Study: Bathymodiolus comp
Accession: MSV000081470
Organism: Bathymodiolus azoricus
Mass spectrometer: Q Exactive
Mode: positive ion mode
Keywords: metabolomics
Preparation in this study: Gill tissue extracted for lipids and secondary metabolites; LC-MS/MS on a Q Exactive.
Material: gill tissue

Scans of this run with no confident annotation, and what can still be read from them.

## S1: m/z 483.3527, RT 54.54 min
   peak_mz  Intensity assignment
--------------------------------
    59.050       1000   C3H7O+
   101.060        187  C5H9O2+
   117.091        174 C6H13O2+
   311.258        131
    57.034         80   C3H5O+
    90.977         67
    89.060         62  C4H9O2+
    57.071         46    C4H9+
    81.071         42    C6H9+
Which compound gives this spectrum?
Likely PPG (8), CC(O)COC(C)COC(C)COC(C)COC(C)COC(C)COC(C)COC(C)CO or a close isomer (C24H50O9, [M+H]+).
Chance of each structure for C24H50O9 [M+H]+: PPG (8), CC(O)COC(C)COC(C)COC(C)COC(C)COC(C)COC(C)COC(C)CO 0.21; CC(O)COC(C)COC(C)COC(C)COCC(C)OCC(C)OCC(C)OCC(C)O 0.13; none of these 0.66

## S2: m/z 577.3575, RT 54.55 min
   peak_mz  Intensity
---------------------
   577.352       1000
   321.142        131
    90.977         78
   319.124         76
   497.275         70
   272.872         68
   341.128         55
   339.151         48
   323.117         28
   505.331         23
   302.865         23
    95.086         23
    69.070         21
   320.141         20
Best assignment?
Small ions: 95.086 C7H11+, 69.070 C5H9+.

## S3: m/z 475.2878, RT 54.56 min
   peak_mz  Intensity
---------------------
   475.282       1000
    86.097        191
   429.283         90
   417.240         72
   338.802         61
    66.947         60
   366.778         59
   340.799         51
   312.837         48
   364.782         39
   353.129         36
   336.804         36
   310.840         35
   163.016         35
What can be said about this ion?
Neutral losses: CH2O2 to 429.283. Small ions: 86.097 C5H12N+.

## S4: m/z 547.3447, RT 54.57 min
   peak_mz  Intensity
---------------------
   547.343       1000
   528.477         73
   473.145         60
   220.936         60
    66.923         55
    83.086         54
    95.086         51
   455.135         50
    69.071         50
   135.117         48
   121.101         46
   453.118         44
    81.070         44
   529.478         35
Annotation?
Small ions: 135.117 C10H15+, 121.101 C9H13+, 95.086 C7H11+, 83.086 C6H11+, 81.070 C6H9+, 69.071 C5H9+.

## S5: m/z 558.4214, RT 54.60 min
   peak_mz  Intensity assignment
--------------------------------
    59.050       1000   C3H7O+
   117.091        365 C6H13O2+
    57.034         93   C3H5O+
   362.784         80
Annotation?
Tentatively PPG (9), CC(O)COC(C)COC(C)COC(C)COC(C)COC(C)COC(C)COC(C)COC(C)CO (C27H56O10, [M+NH4]+). Class: Organooxygen compounds.
Chance of each structure for C27H56O10 [M+NH4]+: PPG (9), CC(O)COC(C)COC(C)COC(C)COC(C)COC(C)COC(C)COC(C)COC(C)CO 0.57; none of these 0.43

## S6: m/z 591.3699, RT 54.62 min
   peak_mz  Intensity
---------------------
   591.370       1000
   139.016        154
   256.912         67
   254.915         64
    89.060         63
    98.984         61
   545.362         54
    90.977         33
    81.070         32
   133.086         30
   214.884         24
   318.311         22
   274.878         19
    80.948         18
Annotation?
Small ions: 133.086 C6H13O3+, 89.060 C4H9O2+, 81.070 C6H9+. Possible markers: 133.086 (polyethylene glycol unit), 89.060 (polyethylene glycol unit).

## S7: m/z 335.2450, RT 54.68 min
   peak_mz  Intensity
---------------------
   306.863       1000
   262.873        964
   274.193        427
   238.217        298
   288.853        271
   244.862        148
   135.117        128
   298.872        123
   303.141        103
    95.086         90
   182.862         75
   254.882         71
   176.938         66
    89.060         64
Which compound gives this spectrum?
Small ions: 135.117 C10H15+, 95.086 C7H11+, 89.060 C4H9O2+.

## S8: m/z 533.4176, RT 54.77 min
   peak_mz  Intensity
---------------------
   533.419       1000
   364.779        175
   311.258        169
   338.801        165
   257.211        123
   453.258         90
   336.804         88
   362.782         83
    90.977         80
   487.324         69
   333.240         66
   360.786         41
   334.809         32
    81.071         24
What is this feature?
Small ions: 81.071 C6H9+.
